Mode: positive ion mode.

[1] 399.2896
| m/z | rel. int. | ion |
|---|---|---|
| 70.0659 | 5 |  |
| 79.0549 | 9 | C6H7+ |
| 81.0705 | 7 | C6H9+ |
| 91.0548 | 7 | C7H7+ |
| 93.0704 | 6 | C7H9+ |
| 95.0497 | 7 | C6H7O+ |
| 95.0860 | 7 | C7H11+ |
| 103.0545 | 5 | C8H7+ |
| 105.0703 | 100 | C8H9+ |
| 106.0736 | 56 |  |
| 107.0771 | 11 |  |
| 107.0859 | 5 | C8H11+ |
| 109.1015 | 5 | C8H13+ |
| 383.1009 | 7 |  |
Assignment: Tentative composition C26H39O3+. RT = 720 s

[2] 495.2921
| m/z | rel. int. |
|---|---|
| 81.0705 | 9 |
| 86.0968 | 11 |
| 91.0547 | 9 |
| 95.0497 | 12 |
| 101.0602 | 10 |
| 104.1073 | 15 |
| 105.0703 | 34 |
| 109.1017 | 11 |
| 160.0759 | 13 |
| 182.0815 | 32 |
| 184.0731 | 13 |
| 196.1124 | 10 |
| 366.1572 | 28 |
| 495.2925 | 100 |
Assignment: By mass alone: 109.1017 C8H13+, 105.0703 C8H9+, 104.1073 C5H14NO+, 101.0602 C5H9O2+, 95.0497 C6H7O+, 91.0547 C7H7+, 86.0968 C5H12N+, 81.0705 C6H9+. Formula: undetermined. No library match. RT = 714 s

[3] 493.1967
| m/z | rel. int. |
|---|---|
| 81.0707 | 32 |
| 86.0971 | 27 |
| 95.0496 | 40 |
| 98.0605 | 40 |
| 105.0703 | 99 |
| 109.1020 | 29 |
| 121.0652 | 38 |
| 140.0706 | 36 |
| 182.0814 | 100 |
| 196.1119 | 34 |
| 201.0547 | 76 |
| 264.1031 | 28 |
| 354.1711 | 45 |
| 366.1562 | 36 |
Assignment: By mass alone: 140.0706 C7H10NO2+, 121.0652 C8H9O+, 105.0703 C8H9+, 98.0605 C5H8NO+, 95.0496 C6H7O+, 86.0971 C5H12N+. Candidate ion formulas, none certain: C19H33N4O9S+ (score 0.16, explains 84%). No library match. RT = 705 s

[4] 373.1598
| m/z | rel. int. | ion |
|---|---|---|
| 79.0550 | 14 | C6H7+ |
| 84.0450 | 76 | C4H6NO+ |
| 86.0970 | 85 | C5H12N+ |
| 105.0703 | 98 | C8H9+ |
| 109.1016 | 14 | C8H13+ |
| 111.0443 | 15 | C6H7O2+ |
| 116.0347 | 12 | C4H6NO3+ |
| 116.0709 | 84 | C5H10NO2+ |
| 130.0500 | 51 | C5H8NO3+ |
| 139.0391 | 24 | C7H7O3+ |
| 145.0496 | 14 | C6H9O4+ |
| 146.1176 | 19 | C7H16NO2+ |
| 162.0761 | 100 | C6H12NO4+ |
| 184.0967 | 27 | C9H14NO3+ |
Assignment: Tentative composition C16H25N2O8+. RT = 710 s

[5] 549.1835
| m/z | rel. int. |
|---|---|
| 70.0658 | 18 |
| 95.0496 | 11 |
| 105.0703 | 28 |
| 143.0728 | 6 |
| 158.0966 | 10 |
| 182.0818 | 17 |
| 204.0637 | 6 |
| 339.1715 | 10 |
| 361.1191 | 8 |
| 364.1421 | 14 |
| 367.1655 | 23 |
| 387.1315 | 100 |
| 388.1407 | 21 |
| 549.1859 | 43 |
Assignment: Neutral losses: C6H10O5 to 387.1315. By mass alone: 158.0966 C11H12N+, 105.0703 C8H9+, 95.0496 C6H7O+. Formula: undetermined. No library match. RT = 713 s

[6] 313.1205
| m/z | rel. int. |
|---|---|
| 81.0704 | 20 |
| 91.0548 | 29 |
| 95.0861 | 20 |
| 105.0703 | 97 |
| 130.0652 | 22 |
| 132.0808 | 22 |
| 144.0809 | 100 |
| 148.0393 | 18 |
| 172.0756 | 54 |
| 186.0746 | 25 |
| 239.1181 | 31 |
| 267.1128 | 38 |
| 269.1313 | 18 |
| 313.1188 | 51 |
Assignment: Neutral losses: CO2 to 269.1313. By mass alone: 148.0393 C8H6NO2+, 144.0809 C10H10N+, 132.0808 C9H10N+, 130.0652 C9H8N+, 105.0703 C8H9+, 95.0861 C7H11+, 91.0548 C7H7+, 81.0704 C6H9+. Formula: undetermined. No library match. RT = 714 s

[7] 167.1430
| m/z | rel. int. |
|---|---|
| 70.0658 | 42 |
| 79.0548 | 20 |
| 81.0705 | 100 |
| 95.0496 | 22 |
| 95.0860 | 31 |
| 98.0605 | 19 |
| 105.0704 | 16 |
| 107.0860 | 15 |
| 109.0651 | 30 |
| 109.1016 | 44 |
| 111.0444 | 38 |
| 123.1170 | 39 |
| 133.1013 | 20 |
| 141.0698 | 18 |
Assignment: By mass alone: 123.1170 C9H15+, 109.1016 C8H13+, 109.0651 C7H9O+, 107.0860 C8H11+, 95.0860 C7H11+, 95.0496 C6H7O+, 81.0705 C6H9+, 79.0548 C6H7+. Formula: undetermined. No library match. RT = 712 s

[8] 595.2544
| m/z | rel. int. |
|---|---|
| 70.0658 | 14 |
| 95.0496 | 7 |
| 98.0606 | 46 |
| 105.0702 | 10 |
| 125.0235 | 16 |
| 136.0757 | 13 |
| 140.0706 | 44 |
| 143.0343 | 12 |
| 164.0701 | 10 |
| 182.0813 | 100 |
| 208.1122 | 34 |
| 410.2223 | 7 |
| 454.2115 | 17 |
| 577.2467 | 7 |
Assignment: By mass alone: 143.0343 C6H7O4+, 140.0706 C7H10NO2+, 136.0757 C8H10NO+, 125.0235 C6H5O3+, 105.0702 C8H9+, 98.0606 C5H8NO+, 95.0496 C6H7O+. Formula: undetermined. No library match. RT = 711 s

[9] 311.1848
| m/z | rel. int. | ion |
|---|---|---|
| 81.0705 | 67 | C6H9+ |
| 83.0498 | 54 | C5H7O+ |
| 91.0548 | 27 | C7H7+ |
| 93.0704 | 28 | C7H9+ |
| 95.0860 | 30 | C7H11+ |
| 105.0703 | 49 | C8H9+ |
| 107.0859 | 37 | C8H11+ |
| 109.1016 | 94 | C8H13+ |
| 111.0444 | 52 | C6H7O2+ |
| 123.1170 | 24 | C9H15+ |
| 129.0548 | 35 | C6H9O3+ |
| 133.1013 | 66 | C10H13+ |
| 151.1118 | 41 | C10H15O+ |
| 196.0064 | 100 |  |
Assignment: The ion is C17H27O5+. Another ion of the same compound would help confirm this. RT = 718 s

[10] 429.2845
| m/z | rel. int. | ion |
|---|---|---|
| 79.0548 | 13 | C6H7+ |
| 81.0705 | 45 | C6H9+ |
| 91.0547 | 23 | C7H7+ |
| 93.0704 | 16 | C7H9+ |
| 105.0703 | 52 | C8H9+ |
| 107.0859 | 33 | C8H11+ |
| 109.1015 | 100 | C8H13+ |
| 121.0651 | 11 | C8H9O+ |
| 123.1171 | 38 | C9H15+ |
| 127.1119 | 21 | C8H15O+ |
| 133.1013 | 75 | C10H13+ |
| 151.1118 | 57 | C10H15O+ |
| 169.1221 | 14 | C10H17O2+ |
| 183.1379 | 15 | C11H19O2+ |
Assignment: Likely formula C23H40O7 ([M+H]+, ion C23H41O7+). RT = 713 s.
Ranked candidates for C23H40O7 [M+H]+: CCCCCC(CC(O)CC(=O)OC(CC=CC(=O)OC)CCCCC)OC(C)=O (in silico): 0.06 | CCCCCC1CC(OC)CC(=O)OC(CCCCC)CC(OC(C)=O)CC(=O)O1 (in silico): 0.04 | something else: 0.90

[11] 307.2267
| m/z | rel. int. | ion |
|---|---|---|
| 71.0862 | 30 | C5H11+ |
| 79.0549 | 50 | C6H7+ |
| 81.0705 | 62 | C6H9+ |
| 91.0547 | 35 | C7H7+ |
| 93.0704 | 64 | C7H9+ |
| 95.0860 | 50 | C7H11+ |
| 97.1016 | 35 | C7H13+ |
| 105.0702 | 42 | C8H9+ |
| 107.0859 | 50 | C8H11+ |
| 109.1015 | 30 | C8H13+ |
| 121.1013 | 31 | C9H13+ |
| 125.0963 | 38 | C8H13O+ |
| 135.1169 | 28 | C10H15+ |
| 277.2161 | 100 | C18H29O2+ |
Assignment: Tentatively the lipid MG 16:3 (C19H32O4, [M+H-H2O]+). RT = 714 s

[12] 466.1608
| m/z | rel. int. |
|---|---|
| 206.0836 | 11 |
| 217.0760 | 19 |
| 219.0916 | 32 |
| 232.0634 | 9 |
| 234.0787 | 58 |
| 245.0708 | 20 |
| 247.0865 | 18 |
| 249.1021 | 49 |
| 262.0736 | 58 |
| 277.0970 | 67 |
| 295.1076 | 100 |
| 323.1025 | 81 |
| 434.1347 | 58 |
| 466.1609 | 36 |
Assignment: Neutral losses: CH4O to 434.1347. Formula: undetermined. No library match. RT = 706 s

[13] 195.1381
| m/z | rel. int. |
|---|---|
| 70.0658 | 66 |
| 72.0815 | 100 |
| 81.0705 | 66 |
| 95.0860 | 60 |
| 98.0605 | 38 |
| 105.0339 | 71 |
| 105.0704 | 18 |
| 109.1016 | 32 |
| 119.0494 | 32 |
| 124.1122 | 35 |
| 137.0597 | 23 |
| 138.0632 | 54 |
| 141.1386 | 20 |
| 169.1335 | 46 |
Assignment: By mass alone: 141.1386 C8H17N2+, 124.1122 C8H14N+, 109.1016 C8H13+, 105.0704 C8H9+, 95.0860 C7H11+, 81.0705 C6H9+. Formula: undetermined. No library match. RT = 721 s

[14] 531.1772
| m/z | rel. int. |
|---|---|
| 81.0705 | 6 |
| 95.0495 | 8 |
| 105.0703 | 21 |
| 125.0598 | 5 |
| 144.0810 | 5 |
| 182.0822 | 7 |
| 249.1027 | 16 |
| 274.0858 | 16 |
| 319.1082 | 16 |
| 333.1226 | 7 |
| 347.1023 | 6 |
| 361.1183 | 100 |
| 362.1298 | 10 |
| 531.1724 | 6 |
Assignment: By mass alone: 144.0810 C10H10N+, 105.0703 C8H9+, 95.0495 C6H7O+, 81.0705 C6H9+. Formula: undetermined. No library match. RT = 719 s

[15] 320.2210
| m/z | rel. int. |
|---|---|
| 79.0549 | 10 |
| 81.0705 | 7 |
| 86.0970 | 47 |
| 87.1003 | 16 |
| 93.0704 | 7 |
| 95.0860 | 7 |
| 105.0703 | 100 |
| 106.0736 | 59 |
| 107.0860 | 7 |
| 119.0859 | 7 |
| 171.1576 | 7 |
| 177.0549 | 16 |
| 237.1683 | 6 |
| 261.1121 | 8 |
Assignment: By mass alone: 119.0859 C9H11+, 107.0860 C8H11+, 105.0703 C8H9+, 95.0860 C7H11+, 93.0704 C7H9+, 86.0970 C5H12N+, 81.0705 C6H9+, 79.0549 C6H7+. Formula: undetermined. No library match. RT = 707 s

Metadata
Study organism: Streptomyces
Mass spectrometer: Q Exactive
This injection: genotype: wild type; extract: methanol
Study: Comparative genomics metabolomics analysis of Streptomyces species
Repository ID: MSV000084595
